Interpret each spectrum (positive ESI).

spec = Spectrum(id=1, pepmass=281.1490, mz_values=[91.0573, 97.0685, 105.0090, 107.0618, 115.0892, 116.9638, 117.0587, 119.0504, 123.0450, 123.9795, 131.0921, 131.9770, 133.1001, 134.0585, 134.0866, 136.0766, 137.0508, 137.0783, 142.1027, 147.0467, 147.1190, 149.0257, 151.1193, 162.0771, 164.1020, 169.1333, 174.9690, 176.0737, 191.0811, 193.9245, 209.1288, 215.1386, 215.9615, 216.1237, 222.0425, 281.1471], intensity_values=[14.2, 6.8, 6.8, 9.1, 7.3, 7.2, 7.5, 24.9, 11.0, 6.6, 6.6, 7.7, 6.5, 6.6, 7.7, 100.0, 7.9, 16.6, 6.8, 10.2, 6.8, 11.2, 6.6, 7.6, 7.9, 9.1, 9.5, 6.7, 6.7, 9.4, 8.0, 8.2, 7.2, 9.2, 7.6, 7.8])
C14H21N2O4+; most likely C14H20N2O4 as [M+H]+. No structure assigned. RT 0.7 min.
Structure candidates for C14H20N2O4 [M+H]+, most likely first: 2-(butylcarbamoylamino)-3-(4-hydroxyphenyl)propanoic acid, CCCCNC(=O)NC(Cc1ccc(O)cc1)C(=O)O 10% | not listed 90%
Annotated peaks: m/z 107.0618 C6H7N2+ | m/z 119.0504 C8H7O+ | m/z 123.0450 C7H7O2+ | m/z 136.0766 C8H10NO+ | m/z 162.0771 C6H12NO4+ | m/z 169.1333 C9H17N2O+ | m/z 209.1288 C11H17N2O2+ (C3H4O2 lost) | m/z 215.1386 C10H19N2O3+ (C4H2O lost) | m/z 216.1237 C10H18NO4+ (C4H3N lost)

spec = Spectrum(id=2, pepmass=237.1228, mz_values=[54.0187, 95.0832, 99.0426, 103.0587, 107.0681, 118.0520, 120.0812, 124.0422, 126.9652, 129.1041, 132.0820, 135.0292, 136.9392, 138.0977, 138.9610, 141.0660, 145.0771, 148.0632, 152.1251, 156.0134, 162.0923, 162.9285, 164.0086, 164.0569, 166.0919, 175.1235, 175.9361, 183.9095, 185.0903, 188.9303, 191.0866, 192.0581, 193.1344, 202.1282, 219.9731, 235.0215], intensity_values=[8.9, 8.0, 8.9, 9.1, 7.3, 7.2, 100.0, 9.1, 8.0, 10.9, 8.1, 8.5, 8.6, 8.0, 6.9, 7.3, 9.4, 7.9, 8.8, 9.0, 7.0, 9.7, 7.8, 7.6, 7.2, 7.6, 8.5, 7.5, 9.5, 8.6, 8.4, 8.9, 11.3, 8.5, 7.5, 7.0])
C12H17N2O3+; most likely C12H16N2O3 as [M+H]+. No structure assigned. Class: Carboxylic acids and derivatives. A better scan would help confirm this. RT 1.0 min.
Structure candidates for C12H16N2O3 [M+H]+, most likely first: Ala-phe, CC(N)C(=O)NC(Cc1ccccc1)C(=O)O 28% | beta-Ala-Phe, NCCC(=O)NC(Cc1ccccc1)C(=O)O 6% | not listed 66%
Annotated peaks: m/z 120.0812 C8H10N+ | m/z 132.0820 C9H10N+ | m/z 141.0660 C6H9N2O2+ (C6H8O lost) | m/z 145.0771 C9H9N2+ (C3H8O3 lost) | m/z 162.0923 C10H12NO+ (C2H5NO2 lost) | m/z 175.1235 C11H15N2+ (CH2O3 lost) | m/z 193.1344 C11H17N2O+ (CO2 lost)

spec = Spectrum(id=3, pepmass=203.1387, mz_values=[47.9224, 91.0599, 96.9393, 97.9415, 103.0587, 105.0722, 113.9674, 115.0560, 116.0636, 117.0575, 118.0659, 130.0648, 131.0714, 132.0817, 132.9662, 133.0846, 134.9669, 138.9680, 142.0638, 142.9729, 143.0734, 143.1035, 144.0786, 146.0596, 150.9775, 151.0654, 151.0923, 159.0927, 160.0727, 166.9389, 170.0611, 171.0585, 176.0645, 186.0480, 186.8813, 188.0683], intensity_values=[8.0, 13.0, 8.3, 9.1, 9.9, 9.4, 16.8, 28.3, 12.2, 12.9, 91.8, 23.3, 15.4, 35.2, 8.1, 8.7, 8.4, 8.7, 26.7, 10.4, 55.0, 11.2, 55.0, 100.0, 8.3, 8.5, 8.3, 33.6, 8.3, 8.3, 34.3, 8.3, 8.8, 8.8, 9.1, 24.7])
The ion is C9H19N2O3+. Much of the strong signal is not assigned to this ion. RT 1.2 min.

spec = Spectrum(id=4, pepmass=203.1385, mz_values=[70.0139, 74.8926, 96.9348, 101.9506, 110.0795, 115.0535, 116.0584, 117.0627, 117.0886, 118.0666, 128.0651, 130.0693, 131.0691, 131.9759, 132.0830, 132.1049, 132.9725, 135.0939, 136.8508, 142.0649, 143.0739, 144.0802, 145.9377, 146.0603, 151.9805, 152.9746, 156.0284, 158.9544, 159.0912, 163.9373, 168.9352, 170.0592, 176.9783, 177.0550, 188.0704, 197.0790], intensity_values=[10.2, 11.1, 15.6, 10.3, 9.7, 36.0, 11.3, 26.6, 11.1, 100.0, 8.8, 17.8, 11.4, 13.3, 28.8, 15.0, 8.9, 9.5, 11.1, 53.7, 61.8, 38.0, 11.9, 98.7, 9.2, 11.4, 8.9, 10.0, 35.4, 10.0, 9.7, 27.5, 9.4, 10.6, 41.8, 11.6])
Tentatively Ala-Leu, CC(C)CC(NC(=O)C(C)N)C(=O)O or a related isomer (C9H18N2O3, [M+H]+). Much of the strong signal is not assigned to this ion. RT 1.2 min.

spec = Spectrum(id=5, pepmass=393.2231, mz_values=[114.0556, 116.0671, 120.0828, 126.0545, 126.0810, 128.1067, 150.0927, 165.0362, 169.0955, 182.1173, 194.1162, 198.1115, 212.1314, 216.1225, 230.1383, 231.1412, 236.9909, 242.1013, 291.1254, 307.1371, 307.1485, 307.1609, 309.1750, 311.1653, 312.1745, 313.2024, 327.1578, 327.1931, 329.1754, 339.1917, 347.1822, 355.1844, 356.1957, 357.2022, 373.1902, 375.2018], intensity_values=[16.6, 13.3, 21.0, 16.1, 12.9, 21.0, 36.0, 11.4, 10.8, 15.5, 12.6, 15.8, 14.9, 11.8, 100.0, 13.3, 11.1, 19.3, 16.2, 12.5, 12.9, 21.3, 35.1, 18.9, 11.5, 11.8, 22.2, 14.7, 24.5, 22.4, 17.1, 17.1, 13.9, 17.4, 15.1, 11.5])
Losses from the precursor: 2 H2O to 357.2022, C2H6O to 347.1822, 3 H2O to 339.1917. Fragments with one fitting formula: 150.0927 C9H12NO+, 114.0556 C5H8NO2+. RT 1.3 min.

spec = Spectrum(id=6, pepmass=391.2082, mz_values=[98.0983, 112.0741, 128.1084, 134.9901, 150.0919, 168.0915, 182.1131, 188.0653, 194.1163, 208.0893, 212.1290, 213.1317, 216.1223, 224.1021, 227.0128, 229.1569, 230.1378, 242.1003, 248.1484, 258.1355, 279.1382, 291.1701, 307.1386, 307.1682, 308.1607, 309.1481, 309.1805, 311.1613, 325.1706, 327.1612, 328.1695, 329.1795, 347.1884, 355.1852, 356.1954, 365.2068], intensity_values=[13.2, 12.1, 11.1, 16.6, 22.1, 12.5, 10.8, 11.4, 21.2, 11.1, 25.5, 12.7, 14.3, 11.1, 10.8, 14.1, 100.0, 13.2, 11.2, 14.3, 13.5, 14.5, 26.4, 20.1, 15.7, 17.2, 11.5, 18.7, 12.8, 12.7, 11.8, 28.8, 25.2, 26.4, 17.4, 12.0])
Losses from the precursor: C6H10O5 to 229.1569. Fragments with one fitting formula: 128.1084 C7H14NO+. RT 1.4 min.

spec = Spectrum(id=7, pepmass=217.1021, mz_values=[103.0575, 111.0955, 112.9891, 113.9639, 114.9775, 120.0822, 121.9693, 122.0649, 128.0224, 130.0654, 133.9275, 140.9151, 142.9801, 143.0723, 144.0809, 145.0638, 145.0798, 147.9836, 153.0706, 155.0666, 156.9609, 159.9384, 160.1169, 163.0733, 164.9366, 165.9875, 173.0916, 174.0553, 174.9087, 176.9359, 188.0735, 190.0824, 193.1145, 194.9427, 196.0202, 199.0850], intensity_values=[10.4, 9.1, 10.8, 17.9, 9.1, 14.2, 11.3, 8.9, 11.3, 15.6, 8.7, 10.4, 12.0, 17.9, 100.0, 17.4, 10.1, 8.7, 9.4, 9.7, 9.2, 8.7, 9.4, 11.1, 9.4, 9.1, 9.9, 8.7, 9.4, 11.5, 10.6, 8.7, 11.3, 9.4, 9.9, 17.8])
Unknown. RT 1.7 min.

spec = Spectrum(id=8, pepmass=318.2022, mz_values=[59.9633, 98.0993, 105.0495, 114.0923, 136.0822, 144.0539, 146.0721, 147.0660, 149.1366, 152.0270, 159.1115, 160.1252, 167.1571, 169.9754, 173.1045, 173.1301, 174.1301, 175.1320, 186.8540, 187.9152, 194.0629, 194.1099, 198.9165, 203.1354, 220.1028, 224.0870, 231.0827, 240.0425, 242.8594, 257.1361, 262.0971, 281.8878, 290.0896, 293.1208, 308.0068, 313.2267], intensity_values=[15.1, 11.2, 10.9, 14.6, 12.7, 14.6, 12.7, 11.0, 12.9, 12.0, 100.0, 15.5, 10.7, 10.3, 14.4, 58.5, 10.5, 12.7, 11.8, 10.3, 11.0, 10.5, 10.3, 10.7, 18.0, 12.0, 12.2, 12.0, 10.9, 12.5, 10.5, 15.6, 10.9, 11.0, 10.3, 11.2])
Ion formula probably C14H28N3O5+. A better scan would help confirm this. Much of the strong signal is not assigned to this ion. RT 2.2 min.

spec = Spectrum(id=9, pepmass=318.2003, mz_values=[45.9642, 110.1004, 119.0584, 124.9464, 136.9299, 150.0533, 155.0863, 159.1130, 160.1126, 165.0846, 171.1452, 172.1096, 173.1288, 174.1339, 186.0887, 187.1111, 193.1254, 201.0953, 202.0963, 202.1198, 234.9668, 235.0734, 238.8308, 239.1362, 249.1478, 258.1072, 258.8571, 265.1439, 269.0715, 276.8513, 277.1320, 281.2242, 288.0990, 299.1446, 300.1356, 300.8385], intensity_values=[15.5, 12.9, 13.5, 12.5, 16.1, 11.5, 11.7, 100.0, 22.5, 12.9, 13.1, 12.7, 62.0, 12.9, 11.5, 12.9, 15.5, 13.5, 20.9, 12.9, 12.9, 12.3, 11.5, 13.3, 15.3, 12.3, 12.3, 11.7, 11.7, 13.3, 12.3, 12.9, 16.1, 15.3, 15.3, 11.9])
Fragments with one fitting formula: 160.1126 C11H14N+, 155.0863 C12H11+. RT 2.2 min.

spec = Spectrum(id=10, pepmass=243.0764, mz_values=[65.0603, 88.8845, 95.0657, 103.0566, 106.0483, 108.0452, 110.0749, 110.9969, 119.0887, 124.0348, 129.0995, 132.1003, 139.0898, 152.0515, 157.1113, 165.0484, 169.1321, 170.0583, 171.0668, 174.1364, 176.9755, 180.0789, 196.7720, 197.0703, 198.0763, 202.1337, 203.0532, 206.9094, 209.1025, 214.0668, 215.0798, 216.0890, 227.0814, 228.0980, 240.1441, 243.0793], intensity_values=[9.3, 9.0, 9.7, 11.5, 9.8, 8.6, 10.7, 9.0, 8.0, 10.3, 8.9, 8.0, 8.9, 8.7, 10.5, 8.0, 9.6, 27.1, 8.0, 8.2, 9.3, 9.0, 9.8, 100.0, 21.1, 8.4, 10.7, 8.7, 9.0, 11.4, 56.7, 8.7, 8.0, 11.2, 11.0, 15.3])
The ion is C13H11N2O3+. RT 2.7 min.

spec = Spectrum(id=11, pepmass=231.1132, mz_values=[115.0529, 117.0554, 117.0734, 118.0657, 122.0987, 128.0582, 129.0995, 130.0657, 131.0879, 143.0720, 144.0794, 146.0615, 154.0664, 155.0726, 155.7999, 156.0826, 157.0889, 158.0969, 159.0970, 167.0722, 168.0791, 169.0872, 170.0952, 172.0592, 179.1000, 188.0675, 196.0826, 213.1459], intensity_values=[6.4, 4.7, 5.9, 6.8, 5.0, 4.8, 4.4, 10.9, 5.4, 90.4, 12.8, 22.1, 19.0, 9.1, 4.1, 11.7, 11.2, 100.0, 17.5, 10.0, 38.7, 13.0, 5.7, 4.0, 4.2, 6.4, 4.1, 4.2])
The ion is C13H15N2O2+. A better scan would help confirm this. RT 2.7 min.

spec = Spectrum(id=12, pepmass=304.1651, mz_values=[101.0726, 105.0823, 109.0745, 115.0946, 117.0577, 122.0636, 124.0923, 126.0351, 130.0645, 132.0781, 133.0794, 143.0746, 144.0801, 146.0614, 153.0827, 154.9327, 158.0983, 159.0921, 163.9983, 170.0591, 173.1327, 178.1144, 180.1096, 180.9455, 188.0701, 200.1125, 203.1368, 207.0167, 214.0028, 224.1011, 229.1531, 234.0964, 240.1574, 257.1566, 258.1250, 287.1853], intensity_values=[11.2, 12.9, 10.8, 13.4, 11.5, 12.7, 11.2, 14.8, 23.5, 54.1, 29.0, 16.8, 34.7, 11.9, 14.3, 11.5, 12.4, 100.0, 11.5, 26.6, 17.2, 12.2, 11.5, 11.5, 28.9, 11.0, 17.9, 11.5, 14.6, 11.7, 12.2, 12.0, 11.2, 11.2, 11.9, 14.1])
The ion is C16H22N3O3+. A better scan would help confirm this. RT 2.9 min.

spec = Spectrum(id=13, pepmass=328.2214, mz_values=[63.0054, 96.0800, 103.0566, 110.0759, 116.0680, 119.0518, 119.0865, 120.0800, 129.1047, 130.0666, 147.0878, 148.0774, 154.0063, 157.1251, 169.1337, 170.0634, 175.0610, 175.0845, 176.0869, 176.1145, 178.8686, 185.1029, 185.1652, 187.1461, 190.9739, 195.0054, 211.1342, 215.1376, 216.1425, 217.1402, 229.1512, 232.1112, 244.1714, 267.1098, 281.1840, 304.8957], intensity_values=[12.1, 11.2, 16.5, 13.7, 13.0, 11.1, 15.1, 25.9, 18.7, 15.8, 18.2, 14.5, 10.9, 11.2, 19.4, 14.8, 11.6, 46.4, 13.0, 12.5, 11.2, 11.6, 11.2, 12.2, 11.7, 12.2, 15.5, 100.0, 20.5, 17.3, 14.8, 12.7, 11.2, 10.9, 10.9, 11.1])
Fragments with one fitting formula: 119.0865 C9H11+. RT 2.9 min.

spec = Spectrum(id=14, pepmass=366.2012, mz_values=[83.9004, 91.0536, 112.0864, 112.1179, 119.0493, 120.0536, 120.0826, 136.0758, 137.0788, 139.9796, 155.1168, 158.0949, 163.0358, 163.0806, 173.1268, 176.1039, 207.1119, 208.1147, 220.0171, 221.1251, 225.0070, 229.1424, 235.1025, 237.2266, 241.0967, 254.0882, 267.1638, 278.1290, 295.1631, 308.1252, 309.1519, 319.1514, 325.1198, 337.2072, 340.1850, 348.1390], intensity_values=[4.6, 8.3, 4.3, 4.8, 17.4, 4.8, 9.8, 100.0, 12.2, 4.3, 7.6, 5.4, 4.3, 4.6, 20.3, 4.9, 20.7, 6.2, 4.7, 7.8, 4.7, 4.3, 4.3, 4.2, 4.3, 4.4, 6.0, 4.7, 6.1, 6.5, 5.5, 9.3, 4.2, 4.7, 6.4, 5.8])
Ion formula probably C18H28N3O5+. A better scan would help confirm this. RT 3.1 min.
Annotated peaks: m/z 91.0536 C7H7+ | m/z 119.0493 C8H7O+ | m/z 136.0758 C8H10NO+ | m/z 163.0358 C4H7N2O5+ | m/z 176.1039 C6H14N3O3+ | m/z 278.1290 C17H16N3O+ (CH12O4 lost) | m/z 308.1252 C14H18N3O5+ (C4H10 lost)

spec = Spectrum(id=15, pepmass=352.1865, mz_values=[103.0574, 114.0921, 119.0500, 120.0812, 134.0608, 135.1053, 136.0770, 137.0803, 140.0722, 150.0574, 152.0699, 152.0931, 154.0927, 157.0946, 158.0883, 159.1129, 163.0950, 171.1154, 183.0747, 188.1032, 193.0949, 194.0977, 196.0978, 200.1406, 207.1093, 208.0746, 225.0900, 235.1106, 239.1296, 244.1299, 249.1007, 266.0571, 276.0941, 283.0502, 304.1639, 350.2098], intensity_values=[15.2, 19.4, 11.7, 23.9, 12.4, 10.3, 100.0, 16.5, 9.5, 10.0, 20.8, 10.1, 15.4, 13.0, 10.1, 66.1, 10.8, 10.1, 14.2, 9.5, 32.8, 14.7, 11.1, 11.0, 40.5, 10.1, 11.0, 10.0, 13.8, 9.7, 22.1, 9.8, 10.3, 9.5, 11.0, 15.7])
C17H26N3O5+; most likely C17H25N3O5 as [M+H]+. No structure assigned. A better scan would help confirm this. RT 3.2 min.
Annotated peaks: m/z 114.0921 C6H12NO+ | m/z 119.0500 C8H7O+ | m/z 120.0812 C8H10N+ | m/z 134.0608 C8H8NO+ | m/z 135.1053 C9H13N+• | m/z 136.0770 C8H10NO+ | m/z 140.0722 C7H10NO2+ | m/z 152.0931 C5H14NO4+ | m/z 159.1129 C7H15N2O2+ | m/z 188.1032 C7H14N3O3+ | m/z 196.0978 C10H14NO3+ | m/z 200.1406 C9H18N3O2+ | m/z 208.0746 C11H12O4+• | m/z 239.1296 C13H19O4+ | m/z 244.1299 C10H18N3O4+ | m/z 249.1007 C13H15NO4+•

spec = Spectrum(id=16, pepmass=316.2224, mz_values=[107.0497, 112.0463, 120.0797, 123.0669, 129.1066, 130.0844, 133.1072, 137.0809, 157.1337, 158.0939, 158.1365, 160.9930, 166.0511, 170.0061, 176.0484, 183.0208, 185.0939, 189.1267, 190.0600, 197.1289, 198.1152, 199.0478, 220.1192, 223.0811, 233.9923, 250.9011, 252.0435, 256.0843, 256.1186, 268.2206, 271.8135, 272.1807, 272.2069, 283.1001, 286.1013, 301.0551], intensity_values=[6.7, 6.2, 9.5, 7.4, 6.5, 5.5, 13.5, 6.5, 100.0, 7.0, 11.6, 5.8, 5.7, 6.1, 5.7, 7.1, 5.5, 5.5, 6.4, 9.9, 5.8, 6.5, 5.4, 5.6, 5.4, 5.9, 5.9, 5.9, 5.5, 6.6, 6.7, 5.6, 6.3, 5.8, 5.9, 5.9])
Ion formula probably C15H30N3O4+. A better scan would help confirm this. RT 3.3 min.
Structure candidates for C15H29N3O4 [M+H]+, most likely first: Ala-Leu-Leu, CC(C)CC(NC(=O)C(CC(C)C)NC(=O)C(C)N)C(=O)O 12% | Ala-Leu-Ile, CCC(C)C(NC(=O)C(CC(C)C)NC(=O)C(C)N)C(=O)O 6% | Ala-Ile-Ile, CCC(C)C(NC(=O)C(NC(=O)C(C)N)C(C)CC)C(=O)O 6% | Ala-Ile-Leu, CCC(C)C(NC(=O)C(C)N)C(=O)NC(CC(C)C)C(=O)O 4% | not listed 72%
Annotated peaks: m/z 107.0497 C7H7O+ | m/z 123.0669 C4H11O4+ | m/z 137.0809 C5H13O4+ | m/z 157.1337 C8H17N2O+ | m/z 158.0939 C6H12N3O2+ | m/z 166.0511 C8H8NO3+ | m/z 185.0939 C8H13N2O3+ | m/z 197.1289 C10H17N2O2+

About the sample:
Organism or sample type: Homo sapiens
MS platform: maXis
Study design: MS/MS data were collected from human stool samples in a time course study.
Material: stool
Method: maXis instrument, MS/MS
Title: Human Stool Study from Human Stool
